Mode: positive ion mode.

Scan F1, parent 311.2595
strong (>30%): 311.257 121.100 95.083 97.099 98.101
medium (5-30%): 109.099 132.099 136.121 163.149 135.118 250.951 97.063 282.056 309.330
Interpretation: Ion formula probably C19H35O3+. This scan alone may not settle the call. Much of the strong signal is not assigned to this ion. Elutes at 10.5 min.

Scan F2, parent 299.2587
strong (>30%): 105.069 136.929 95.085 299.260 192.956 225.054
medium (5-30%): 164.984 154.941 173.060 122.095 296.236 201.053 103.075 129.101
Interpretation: Not annotated. Elutes at 10.0 min.

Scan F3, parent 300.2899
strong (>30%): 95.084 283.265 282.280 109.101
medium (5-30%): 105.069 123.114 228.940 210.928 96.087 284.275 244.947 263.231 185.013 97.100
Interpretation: Likely Palmitoylethanolamide, CCCCCCCCCCCCCCCC(=O)NCCO or a close isomer (C18H37NO2, [M+H]+). Confidence 0.84. Elutes at 12.0 min.
Candidates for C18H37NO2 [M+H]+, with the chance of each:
Palmitoylethanolamide, CCCCCCCCCCCCCCCC(=O)NCCO: 0.35
not listed: 0.65
Peak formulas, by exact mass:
95.084 = C7H11+
97.100 = C7H13+
105.069 = C8H9+
109.101 = C8H13+
123.114 = C9H15+
282.280 = C18H36NO+ (H2O lost)

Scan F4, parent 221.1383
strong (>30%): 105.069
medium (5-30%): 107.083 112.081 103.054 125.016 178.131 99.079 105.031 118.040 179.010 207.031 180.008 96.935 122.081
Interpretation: Precursor loses HNCO to 178.131. Candidate ion formulas, none certain: C10H21O5+ (38% of fragment height). Elutes at 9.8 min.

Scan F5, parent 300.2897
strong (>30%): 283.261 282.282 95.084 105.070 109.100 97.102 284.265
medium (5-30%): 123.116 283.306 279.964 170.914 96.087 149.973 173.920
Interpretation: Ion formula probably C18H38NO2+. Much of the strong signal is not assigned to this ion. Elutes at 12.0 min.

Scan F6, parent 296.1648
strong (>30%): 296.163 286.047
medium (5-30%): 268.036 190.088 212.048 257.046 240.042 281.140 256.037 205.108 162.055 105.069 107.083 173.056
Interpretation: Probably not a sample metabolite as such: calcium adduct ion, CaC15H28O3+. Confidence 0.71. Elutes at 8.9 min.

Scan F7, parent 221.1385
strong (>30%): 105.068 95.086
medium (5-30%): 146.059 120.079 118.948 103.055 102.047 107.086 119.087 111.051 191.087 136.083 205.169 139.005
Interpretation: By mass alone: 107.086 C8H11+, 95.086 C7H11+. Candidate ion formulas, none certain: C11H17N4O+ (66% of fragment height); C10H21O5+ (51% of fragment height). Elutes at 9.3 min.

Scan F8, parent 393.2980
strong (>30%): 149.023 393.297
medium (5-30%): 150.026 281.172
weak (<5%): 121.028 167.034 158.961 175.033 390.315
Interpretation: Ion C22H42NaO4+, likely [M+Na]+ of C22H42O4; structure open. Elutes at 14.4 min.

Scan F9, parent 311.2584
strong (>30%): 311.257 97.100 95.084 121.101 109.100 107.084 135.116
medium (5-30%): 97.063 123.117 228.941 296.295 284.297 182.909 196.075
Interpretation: By mass alone: 123.117 C9H15+, 97.100 C7H13+. Candidate ion formulas, none certain: C19H35O3+ (64% of fragment height). Elutes at 10.4 min.

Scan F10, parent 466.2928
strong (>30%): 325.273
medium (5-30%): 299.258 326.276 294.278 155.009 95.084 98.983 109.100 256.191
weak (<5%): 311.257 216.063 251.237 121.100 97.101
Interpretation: Tentatively the lipid LPE 17:1 (C22H44NO7P, [M+H]+). Confidence 0.51. Elutes at 10.3 min.
Peak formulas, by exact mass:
95.084 = C7H11+
98.983 = H4O4P+
109.100 = C8H13+
155.009 = C3H8O5P+
256.191 = C14H26NO3+
294.278 = C19H36NO+
299.258 = C18H35O3+
311.257 = C19H35O3+
325.273 = C20H37O3+

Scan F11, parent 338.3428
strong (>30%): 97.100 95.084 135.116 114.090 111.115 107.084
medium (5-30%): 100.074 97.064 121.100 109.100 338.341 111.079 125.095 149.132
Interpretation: Tentatively the lipid FA 22:1 amide (C22H43NO, [M+H]+). Confidence 0.94. Elutes at 14.6 min.
Peak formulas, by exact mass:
95.084 = C7H11+
97.064 = C6H9O+
97.100 = C7H13+
100.074 = C5H10NO+
107.084 = C8H11+
109.100 = C8H13+
111.079 = C7H11O+
111.115 = C8H15+
114.090 = C6H12NO+
121.100 = C9H13+
125.095 = C8H13O+
135.116 = C10H15+
149.132 = C11H17+
338.341 = C22H44NO+ (precursor)

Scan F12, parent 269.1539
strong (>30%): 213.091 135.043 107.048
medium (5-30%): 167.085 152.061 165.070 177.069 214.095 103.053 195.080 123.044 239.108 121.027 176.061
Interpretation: Probably not a sample metabolite as such: calcium adduct ion, CaC15H26Na+. Confidence 0.51. Elutes at 9.3 min.

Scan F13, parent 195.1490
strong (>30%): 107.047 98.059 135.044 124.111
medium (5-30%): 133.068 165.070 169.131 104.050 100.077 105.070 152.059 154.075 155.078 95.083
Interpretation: By mass alone: 100.077 C5H10NO+. Elutes at 10.4 min.

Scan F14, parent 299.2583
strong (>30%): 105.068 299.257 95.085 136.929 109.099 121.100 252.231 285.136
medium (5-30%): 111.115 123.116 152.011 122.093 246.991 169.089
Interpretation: Ion formula probably C18H35O3+. Much of the strong signal is not assigned to this ion. Elutes at 10.6 min.

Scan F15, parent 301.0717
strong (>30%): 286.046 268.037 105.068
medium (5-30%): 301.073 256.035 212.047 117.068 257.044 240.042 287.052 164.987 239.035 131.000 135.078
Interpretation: Ion formula probably C16H13O6+. Confidence 0.59. Elutes at 9.0 min.
Peak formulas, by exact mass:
105.068 = C8H9+
117.068 = C9H9+
257.044 = C14H9O5+ (C2H4O lost)

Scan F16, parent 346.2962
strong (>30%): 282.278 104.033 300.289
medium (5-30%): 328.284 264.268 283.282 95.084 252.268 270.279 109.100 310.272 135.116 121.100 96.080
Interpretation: Ion formula probably C19H40NO4+. This scan alone may not settle the call. Confidence 0.59. Elutes at 9.9 min.
Peak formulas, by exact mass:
95.084 = C7H11+
96.080 = C6H10N+
104.033 = C3H6NO3+
109.100 = C8H13+
121.100 = C9H13+
135.116 = C10H15+
252.268 = C17H34N+ (C2H6O4 lost)
264.268 = C18H34N+ (CH6O4 lost)
270.279 = C17H36NO+ (C2H4O3 lost)
282.278 = C18H36NO+ (CH2O2 + H2O lost)
300.289 = C18H38NO2+ (CH2O2 lost)
310.272 = C19H36NO2+ (2 H2O lost)
328.284 = C19H38NO3+ (H2O lost)

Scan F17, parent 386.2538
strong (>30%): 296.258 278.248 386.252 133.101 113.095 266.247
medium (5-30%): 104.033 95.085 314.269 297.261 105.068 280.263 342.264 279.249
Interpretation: Ion C20H36NO6+, likely [M+H]+ of C20H35NO6; structure open. Confidence 0.81. Elutes at 9.4 min.
Peak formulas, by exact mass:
95.085 = C7H11+
104.033 = C3H6NO3+
105.068 = C8H9+
113.095 = C7H13O+
133.101 = C10H13+
266.247 = C17H32NO+
278.248 = C18H32NO+
280.263 = C18H34NO+
296.258 = C18H34NO2+ (C2H2O4 lost)
314.269 = C18H36NO3+ (C2O3 lost)
342.264 = C19H36NO4+ (CO2 lost)
386.252 = C20H36NO6+ (precursor)

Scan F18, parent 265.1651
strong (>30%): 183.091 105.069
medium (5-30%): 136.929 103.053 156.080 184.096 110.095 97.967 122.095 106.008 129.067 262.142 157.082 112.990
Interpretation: Candidate ion formulas, none certain: C18H21N2+ (51% of fragment height). Elutes at 10.1 min.

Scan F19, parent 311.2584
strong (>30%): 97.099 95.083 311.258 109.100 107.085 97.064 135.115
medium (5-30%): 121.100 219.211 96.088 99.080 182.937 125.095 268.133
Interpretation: Ion formula probably C19H35O3+. Confidence 0.59. Elutes at 10.2 min.
Peak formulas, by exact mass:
95.083 = C7H11+
97.064 = C6H9O+
97.099 = C7H13+
99.080 = C6H11O+
107.085 = C8H11+
109.100 = C8H13+
121.100 = C9H13+
125.095 = C8H13O+
135.115 = C10H15+
219.211 = C16H27+ (C3H8O3 lost)
311.258 = C19H35O3+ (precursor)

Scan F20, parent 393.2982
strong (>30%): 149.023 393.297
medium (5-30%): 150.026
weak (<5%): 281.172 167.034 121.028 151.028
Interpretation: Ion C22H42NaO4+, likely [M+Na]+ of C22H42O4; structure open. Elutes at 14.5 min.

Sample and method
Organism: Photorhabdus or Xenorhabdus
Mass spectrometer: impact
Preparation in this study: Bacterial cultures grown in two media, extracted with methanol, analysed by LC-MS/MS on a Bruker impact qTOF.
Sample metadata: method: Bruker impact qTOF LC-MS/MS; material: bacterial culture extract; extract: methanol
Dataset: PhotoXeno Thai screen
